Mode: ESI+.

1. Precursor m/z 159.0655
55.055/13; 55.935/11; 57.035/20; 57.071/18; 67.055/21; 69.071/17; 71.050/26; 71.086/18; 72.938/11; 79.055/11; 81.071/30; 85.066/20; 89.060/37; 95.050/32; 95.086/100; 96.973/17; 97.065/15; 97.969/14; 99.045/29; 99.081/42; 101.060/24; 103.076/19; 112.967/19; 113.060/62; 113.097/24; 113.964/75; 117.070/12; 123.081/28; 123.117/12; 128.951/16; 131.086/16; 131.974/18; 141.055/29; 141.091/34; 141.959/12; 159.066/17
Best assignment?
Likely formula C7H10O4 ([M+H]+, ion C7H11O4+). (p = 0.96). Observed at 13.7 min.
Peak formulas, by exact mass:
- 55.055 C4H7+
- 57.035 C3H5O+
- 57.071 C4H9+
- 67.055 C5H7+
- 69.071 C5H9+
- 71.050 C4H7O+
- 71.086 C5H11+
- 79.055 C6H7+
- 81.071 C6H9+
- 85.066 C5H9O+
- 89.060 C4H9O2+
- 95.050 C6H7O+
- 97.065 C6H9O+
- 99.045 C5H7O2+
- 101.060 C5H9O2+
- 103.076 C5H11O2+
- 113.060 C6H9O2+
- 141.055 C7H9O3+
- 159.066 C7H11O4+ (precursor)

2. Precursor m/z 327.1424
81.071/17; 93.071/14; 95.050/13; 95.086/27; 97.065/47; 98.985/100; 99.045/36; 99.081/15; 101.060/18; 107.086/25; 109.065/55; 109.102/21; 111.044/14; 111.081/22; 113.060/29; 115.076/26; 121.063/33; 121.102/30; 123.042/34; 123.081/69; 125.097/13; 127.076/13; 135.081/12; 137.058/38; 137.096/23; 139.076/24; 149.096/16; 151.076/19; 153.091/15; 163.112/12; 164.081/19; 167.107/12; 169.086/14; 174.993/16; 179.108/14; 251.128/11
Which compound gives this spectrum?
Best ion formula, uncertain: C14H24NaO7+. This spectrum alone may not be enough to confirm it. (p = 0.71). Observed at 13.7 min.
Peak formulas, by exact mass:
- 81.071 C6H9+
- 93.071 C7H9+
- 95.050 C6H7O+
- 95.086 C7H11+
- 97.065 C6H9O+
- 99.045 C5H7O2+
- 99.081 C6H11O+
- 101.060 C5H9O2+
- 107.086 C8H11+
- 109.065 C7H9O+
- 109.102 C8H13+
- 111.044 C6H7O2+
- 111.081 C7H11O+
- 113.060 C6H9O2+
- 115.076 C6H11O2+
- 121.063 C6H10NaO+
- 121.102 C9H13+
- 123.042 C5H8NaO2+
- 123.081 C8H11O+
- 125.097 C8H13O+
- 127.076 C7H11O2+
- 135.081 C9H11O+
- 137.058 C6H10NaO2+
- 137.096 C9H13O+
- 139.076 C8H11O2+
- 149.096 C10H13O+
- 151.076 C9H11O2+
- 153.091 C9H13O2+
- 163.112 C11H15O+
- 167.107 C10H15O2+
- 169.086 C9H13O3+
- 179.108 C11H15O2+
- 251.128 C14H19O4+

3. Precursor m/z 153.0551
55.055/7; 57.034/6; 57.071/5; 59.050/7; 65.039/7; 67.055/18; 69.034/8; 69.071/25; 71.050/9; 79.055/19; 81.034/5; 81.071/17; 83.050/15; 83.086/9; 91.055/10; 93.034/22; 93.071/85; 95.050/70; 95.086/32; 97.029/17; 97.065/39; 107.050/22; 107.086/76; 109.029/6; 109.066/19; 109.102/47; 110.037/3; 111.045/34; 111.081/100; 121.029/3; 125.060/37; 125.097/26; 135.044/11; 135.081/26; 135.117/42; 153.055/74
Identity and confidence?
Ion formula C8H9O3+; adduct and structure open. (p = 1.00). Observed at 13.7 min.
Peak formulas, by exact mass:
- 55.055 C4H7+
- 57.034 C3H5O+
- 65.039 C5H5+
- 67.055 C5H7+
- 69.034 C4H5O+
- 69.071 C5H9+
- 71.050 C4H7O+
- 79.055 C6H7+
- 81.034 C5H5O+
- 81.071 C6H9+
- 83.050 C5H7O+
- 91.055 C7H7+
- 93.034 C6H5O+
- 95.050 C6H7O+
- 97.029 C5H5O2+
- 97.065 C6H9O+
- 107.050 C7H7O+
- 109.029 C6H5O2+
- 109.066 C7H9O+
- 111.045 C6H7O2+
- 125.060 C7H9O2+
- 135.044 C8H7O2+
- 153.055 C8H9O3+ (precursor)

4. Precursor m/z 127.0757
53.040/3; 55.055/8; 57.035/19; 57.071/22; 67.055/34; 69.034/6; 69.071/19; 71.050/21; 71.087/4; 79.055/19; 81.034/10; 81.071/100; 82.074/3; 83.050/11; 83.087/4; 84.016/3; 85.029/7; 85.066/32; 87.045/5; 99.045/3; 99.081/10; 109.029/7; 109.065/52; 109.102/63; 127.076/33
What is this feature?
Likely formula C7H10O2 ([M+H]+, ion C7H11O2+). (p = 0.87). Observed at 13.7 min.
Peak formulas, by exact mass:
- 55.055 C4H7+
- 57.035 C3H5O+
- 57.071 C4H9+
- 67.055 C5H7+
- 69.034 C4H5O+
- 69.071 C5H9+
- 71.050 C4H7O+
- 71.087 C5H11+
- 79.055 C6H7+
- 81.034 C5H5O+
- 81.071 C6H9+
- 83.050 C5H7O+
- 83.087 C6H11+
- 85.029 C4H5O2+
- 85.066 C5H9O+
- 87.045 C4H7O2+
- 99.081 C6H11O+
- 109.065 C7H9O+
- 127.076 C7H11O2+ (precursor)

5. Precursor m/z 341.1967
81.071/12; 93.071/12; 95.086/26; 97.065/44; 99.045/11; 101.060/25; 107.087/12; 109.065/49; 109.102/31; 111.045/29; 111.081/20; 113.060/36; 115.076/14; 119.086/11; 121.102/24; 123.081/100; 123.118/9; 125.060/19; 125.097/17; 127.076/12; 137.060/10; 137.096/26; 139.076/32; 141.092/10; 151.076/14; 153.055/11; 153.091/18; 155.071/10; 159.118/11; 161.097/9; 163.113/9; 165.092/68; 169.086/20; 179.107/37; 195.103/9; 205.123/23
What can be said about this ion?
Best ion formula, uncertain: C18H29O6+. (p = 0.80). Observed at 13.7 min.
Peak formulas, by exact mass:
- 81.071 C6H9+
- 93.071 C7H9+
- 95.086 C7H11+
- 97.065 C6H9O+
- 99.045 C5H7O2+
- 101.060 C5H9O2+
- 107.087 C8H11+
- 109.065 C7H9O+
- 109.102 C8H13+
- 111.045 C6H7O2+
- 111.081 C7H11O+
- 113.060 C6H9O2+
- 115.076 C6H11O2+
- 119.086 C9H11+
- 121.102 C9H13+
- 123.081 C8H11O+
- 123.118 C9H15+
- 125.060 C7H9O2+
- 125.097 C8H13O+
- 127.076 C7H11O2+
- 137.060 C8H9O2+
- 137.096 C9H13O+
- 139.076 C8H11O2+
- 141.092 C8H13O2+
- 151.076 C9H11O2+
- 153.055 C8H9O3+
- 153.091 C9H13O2+
- 155.071 C8H11O3+
- 159.118 C12H15+
- 161.097 C11H13O+
- 163.113 C11H15O+
- 165.092 C10H13O2+
- 169.086 C9H13O3+
- 179.107 C11H15O2+
- 195.103 C11H15O3+
- 205.123 C13H17O2+

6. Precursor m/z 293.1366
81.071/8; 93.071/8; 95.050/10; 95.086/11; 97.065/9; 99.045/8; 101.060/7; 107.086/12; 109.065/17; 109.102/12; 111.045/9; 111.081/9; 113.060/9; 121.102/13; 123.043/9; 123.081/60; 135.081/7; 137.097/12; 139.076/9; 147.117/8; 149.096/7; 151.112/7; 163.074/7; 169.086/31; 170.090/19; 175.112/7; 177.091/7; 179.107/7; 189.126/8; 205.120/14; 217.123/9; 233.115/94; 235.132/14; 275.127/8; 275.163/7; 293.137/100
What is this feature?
Best ion formula, uncertain: C14H22NaO5+. (p = 0.79). Observed at 13.7 min.
Peak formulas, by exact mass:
- 81.071 C6H9+
- 93.071 C7H9+
- 95.050 C6H7O+
- 95.086 C7H11+
- 97.065 C6H9O+
- 99.045 C5H7O2+
- 101.060 C5H9O2+
- 107.086 C8H11+
- 109.065 C7H9O+
- 109.102 C8H13+
- 111.045 C6H7O2+
- 111.081 C7H11O+
- 113.060 C6H9O2+
- 121.102 C9H13+
- 123.043 C5H8NaO2+
- 123.081 C8H11O+
- 135.081 C9H11O+
- 137.097 C9H13O+
- 139.076 C8H11O2+
- 147.117 C11H15+
- 149.096 C10H13O+
- 151.112 C10H15O+
- 163.074 C8H12NaO2+
- 169.086 C9H13O3+
- 175.112 C12H15O+
- 179.107 C11H15O2+
- 189.126 C11H18NaO+
- 205.120 C11H18NaO2+
- 217.123 C14H17O2+
- 233.115 C12H18NaO3+
- 235.132 C12H20NaO3+
- 275.127 C14H20NaO4+
- 293.137 C14H22NaO5+ (precursor)

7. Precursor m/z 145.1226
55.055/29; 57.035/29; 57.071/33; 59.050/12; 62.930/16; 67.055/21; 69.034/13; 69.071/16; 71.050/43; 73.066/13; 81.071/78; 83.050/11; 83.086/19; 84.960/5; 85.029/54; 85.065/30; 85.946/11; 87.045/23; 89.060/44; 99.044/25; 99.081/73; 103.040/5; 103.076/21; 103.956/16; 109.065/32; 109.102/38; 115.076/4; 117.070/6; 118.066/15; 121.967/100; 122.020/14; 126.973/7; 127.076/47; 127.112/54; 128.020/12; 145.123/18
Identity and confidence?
Likely formula C8H16O2 ([M+H]+, ion C8H17O2+). (p = 0.97). Observed at 13.7 min.
Peak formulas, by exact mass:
- 55.055 C4H7+
- 57.035 C3H5O+
- 57.071 C4H9+
- 59.050 C3H7O+
- 67.055 C5H7+
- 69.034 C4H5O+
- 69.071 C5H9+
- 71.050 C4H7O+
- 73.066 C4H9O+
- 81.071 C6H9+
- 83.050 C5H7O+
- 83.086 C6H11+
- 85.065 C5H9O+
- 87.045 C4H7O2+
- 99.081 C6H11O+
- 103.076 C5H11O2+
- 109.102 C8H13+
- 115.076 C6H11O2+
- 127.112 C8H15O+
- 145.123 C8H17O2+ (precursor)
Candidates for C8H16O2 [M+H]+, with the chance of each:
- 5-Hydroxy-4-octanone, CCCC(=O)C(O)CCC, p=0.06
- oct-5-ene-1,4-diol, CCC=CC(O)CCCO, p=0.06
- 6-methylhept-6-ene-1,5-diol, C=C(C)C(O)CCCCO, p=0.05
- 6-methylhept-3-ene-2,5-diol, CC(O)C=CC(O)C(C)C, p=0.04
- something else, p=0.79

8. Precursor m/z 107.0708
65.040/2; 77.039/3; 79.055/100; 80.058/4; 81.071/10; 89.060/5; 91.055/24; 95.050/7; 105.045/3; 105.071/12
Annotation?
Ion formula C4H11O3+; adduct and structure open. Some main peaks are unassigned, so the spectrum may be mixed. Observed at 13.8 min.

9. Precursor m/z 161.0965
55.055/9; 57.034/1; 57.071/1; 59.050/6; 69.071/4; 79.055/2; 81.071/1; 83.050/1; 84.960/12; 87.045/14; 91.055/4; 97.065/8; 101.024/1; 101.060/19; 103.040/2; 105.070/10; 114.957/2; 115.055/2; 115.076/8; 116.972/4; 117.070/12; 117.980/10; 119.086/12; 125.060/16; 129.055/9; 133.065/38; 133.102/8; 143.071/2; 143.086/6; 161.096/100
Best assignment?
Best ion formula, uncertain: C11H13O+. (p = 0.78). Observed at 13.8 min.
Peak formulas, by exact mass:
- 55.055 C4H7+
- 59.050 C3H7O+
- 69.071 C5H9+
- 79.055 C6H7+
- 91.055 C7H7+
- 97.065 C6H9O+
- 105.070 C8H9+
- 115.055 C9H7+
- 117.070 C9H9+
- 119.086 C9H11+
- 133.065 C9H9O+
- 133.102 C10H13+
- 143.086 C11H11+
- 161.096 C11H13O+ (precursor)

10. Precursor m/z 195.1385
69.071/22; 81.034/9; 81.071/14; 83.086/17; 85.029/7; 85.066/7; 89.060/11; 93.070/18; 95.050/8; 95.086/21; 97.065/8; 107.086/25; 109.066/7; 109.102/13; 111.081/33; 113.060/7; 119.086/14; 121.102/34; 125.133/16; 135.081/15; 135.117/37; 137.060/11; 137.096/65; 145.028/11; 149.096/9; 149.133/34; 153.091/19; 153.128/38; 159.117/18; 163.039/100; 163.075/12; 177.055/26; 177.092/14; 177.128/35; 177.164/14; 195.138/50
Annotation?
Ion formula C12H19O2+; adduct and structure open. (p = 0.99). Observed at 13.8 min.
Peak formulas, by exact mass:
- 69.071 C5H9+
- 81.034 C5H5O+
- 81.071 C6H9+
- 83.086 C6H11+
- 85.029 C4H5O2+
- 85.066 C5H9O+
- 93.070 C7H9+
- 95.050 C6H7O+
- 95.086 C7H11+
- 97.065 C6H9O+
- 107.086 C8H11+
- 109.066 C7H9O+
- 109.102 C8H13+
- 111.081 C7H11O+
- 113.060 C6H9O2+
- 119.086 C9H11+
- 121.102 C9H13+
- 125.133 C9H17+
- 135.081 C9H11O+
- 135.117 C10H15+
- 137.060 C8H9O2+
- 137.096 C9H13O+
- 149.096 C10H13O+
- 149.133 C11H17+
- 153.091 C9H13O2+
- 153.128 C10H17O+
- 159.117 C12H15+
- 177.128 C12H17O+
- 195.138 C12H19O2+ (precursor)

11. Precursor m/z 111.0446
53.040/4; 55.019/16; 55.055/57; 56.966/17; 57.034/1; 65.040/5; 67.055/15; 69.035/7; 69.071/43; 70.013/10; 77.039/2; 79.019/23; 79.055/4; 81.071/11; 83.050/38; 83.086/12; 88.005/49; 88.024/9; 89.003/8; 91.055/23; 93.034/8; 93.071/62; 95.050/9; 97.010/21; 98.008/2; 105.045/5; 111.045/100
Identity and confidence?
Likely formula C6H6O2 ([M+H]+, ion C6H7O2+). Observed at 13.8 min.

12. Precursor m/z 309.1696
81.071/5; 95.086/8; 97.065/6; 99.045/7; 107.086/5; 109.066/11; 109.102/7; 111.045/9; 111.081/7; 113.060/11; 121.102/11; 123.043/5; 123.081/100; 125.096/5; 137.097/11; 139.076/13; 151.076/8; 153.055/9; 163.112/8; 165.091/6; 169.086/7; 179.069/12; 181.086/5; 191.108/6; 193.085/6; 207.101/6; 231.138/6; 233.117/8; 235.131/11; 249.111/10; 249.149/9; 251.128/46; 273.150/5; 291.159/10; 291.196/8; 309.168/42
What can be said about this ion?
Best ion formula, uncertain: C17H25O5+. (p = 0.76). Observed at 13.8 min.
Peak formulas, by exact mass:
- 81.071 C6H9+
- 95.086 C7H11+
- 97.065 C6H9O+
- 99.045 C5H7O2+
- 107.086 C8H11+
- 109.066 C7H9O+
- 109.102 C8H13+
- 111.045 C6H7O2+
- 111.081 C7H11O+
- 113.060 C6H9O2+
- 121.102 C9H13+
- 123.081 C8H11O+
- 125.096 C8H13O+
- 137.097 C9H13O+
- 139.076 C8H11O2+
- 151.076 C9H11O2+
- 153.055 C8H9O3+
- 163.112 C11H15O+
- 165.091 C10H13O2+
- 169.086 C9H13O3+
- 181.086 C10H13O3+
- 191.108 C12H15O2+
- 231.138 C15H19O2+
- 249.149 C15H21O3+
- 251.128 C14H19O4+
- 273.150 C17H21O3+
- 309.168 C17H25O5+ (precursor)

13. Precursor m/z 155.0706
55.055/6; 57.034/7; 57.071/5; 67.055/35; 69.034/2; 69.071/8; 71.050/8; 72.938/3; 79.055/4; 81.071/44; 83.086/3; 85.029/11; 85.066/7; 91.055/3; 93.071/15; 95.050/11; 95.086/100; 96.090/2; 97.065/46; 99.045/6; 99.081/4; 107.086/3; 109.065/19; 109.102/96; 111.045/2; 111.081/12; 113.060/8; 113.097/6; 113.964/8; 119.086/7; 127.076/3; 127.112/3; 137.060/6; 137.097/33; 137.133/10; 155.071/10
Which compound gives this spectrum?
Likely formula C8H10O3 ([M+H]+, ion C8H11O3+). (p = 0.75). Observed at 13.9 min.
Peak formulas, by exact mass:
- 55.055 C4H7+
- 57.034 C3H5O+
- 57.071 C4H9+
- 67.055 C5H7+
- 69.071 C5H9+
- 71.050 C4H7O+
- 79.055 C6H7+
- 81.071 C6H9+
- 85.029 C4H5O2+
- 85.066 C5H9O+
- 93.071 C7H9+
- 95.050 C6H7O+
- 97.065 C6H9O+
- 99.045 C5H7O2+
- 99.081 C6H11O+
- 109.065 C7H9O+
- 111.081 C7H11O+
- 113.060 C6H9O2+
- 137.060 C8H9O2+
- 155.071 C8H11O3+ (precursor)

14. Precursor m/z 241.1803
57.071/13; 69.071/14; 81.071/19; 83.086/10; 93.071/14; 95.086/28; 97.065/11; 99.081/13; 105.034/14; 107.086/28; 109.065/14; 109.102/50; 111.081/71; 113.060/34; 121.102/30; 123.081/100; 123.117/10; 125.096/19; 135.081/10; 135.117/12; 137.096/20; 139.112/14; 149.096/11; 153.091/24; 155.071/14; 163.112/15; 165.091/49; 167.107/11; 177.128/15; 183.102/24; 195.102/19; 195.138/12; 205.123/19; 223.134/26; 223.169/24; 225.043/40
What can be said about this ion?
Likely formula C14H24O3 ([M+H]+, ion C14H25O3+). (p = 0.78). Observed at 13.9 min.
Peak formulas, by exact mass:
- 57.071 C4H9+
- 69.071 C5H9+
- 81.071 C6H9+
- 83.086 C6H11+
- 93.071 C7H9+
- 95.086 C7H11+
- 97.065 C6H9O+
- 99.081 C6H11O+
- 105.034 C7H5O+
- 107.086 C8H11+
- 109.065 C7H9O+
- 109.102 C8H13+
- 111.081 C7H11O+
- 113.060 C6H9O2+
- 121.102 C9H13+
- 123.081 C8H11O+
- 123.117 C9H15+
- 125.096 C8H13O+
- 135.117 C10H15+
- 137.096 C9H13O+
- 139.112 C9H15O+
- 153.091 C9H13O2+
- 155.071 C8H11O3+
- 163.112 C11H15O+
- 167.107 C10H15O2+
- 177.128 C12H17O+
- 183.102 C10H15O3+
- 195.138 C12H19O2+

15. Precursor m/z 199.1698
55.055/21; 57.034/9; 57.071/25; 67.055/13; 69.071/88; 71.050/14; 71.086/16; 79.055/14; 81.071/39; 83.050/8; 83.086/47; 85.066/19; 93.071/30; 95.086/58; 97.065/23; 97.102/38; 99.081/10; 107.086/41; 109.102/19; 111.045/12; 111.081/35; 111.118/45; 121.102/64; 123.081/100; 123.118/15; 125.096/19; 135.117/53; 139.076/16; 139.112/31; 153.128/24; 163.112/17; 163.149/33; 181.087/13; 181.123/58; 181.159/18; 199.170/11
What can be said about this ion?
Likely formula C12H22O2 ([M+H]+, ion C12H23O2+). (p = 0.95). Observed at 13.9 min.
Peak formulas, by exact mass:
- 55.055 C4H7+
- 57.034 C3H5O+
- 57.071 C4H9+
- 67.055 C5H7+
- 69.071 C5H9+
- 71.050 C4H7O+
- 71.086 C5H11+
- 79.055 C6H7+
- 81.071 C6H9+
- 83.050 C5H7O+
- 83.086 C6H11+
- 85.066 C5H9O+
- 93.071 C7H9+
- 95.086 C7H11+
- 97.065 C6H9O+
- 97.102 C7H13+
- 99.081 C6H11O+
- 107.086 C8H11+
- 109.102 C8H13+
- 111.081 C7H11O+
- 111.118 C8H15+
- 121.102 C9H13+
- 123.118 C9H15+
- 125.096 C8H13O+
- 135.117 C10H15+
- 139.112 C9H15O+
- 153.128 C10H17O+
- 163.149 C12H19+
- 181.159 C12H21O+
- 199.170 C12H23O2+ (precursor)
Candidates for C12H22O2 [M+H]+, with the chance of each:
- 5-Dodecanolide, CCCCCCCC1CCCC(=O)O1, p=0.06
- oct-7-enyl 2-methylpropanoate, C=CCCCCCCOC(=O)C(C)C, p=0.04
- something else, p=0.90

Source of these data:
Source given for the study: C57BL/6
Instrument: Q-Exactive
Study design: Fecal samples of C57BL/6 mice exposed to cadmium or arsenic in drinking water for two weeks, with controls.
Method: nanoLC Q-Exactive positive DDA
Dataset: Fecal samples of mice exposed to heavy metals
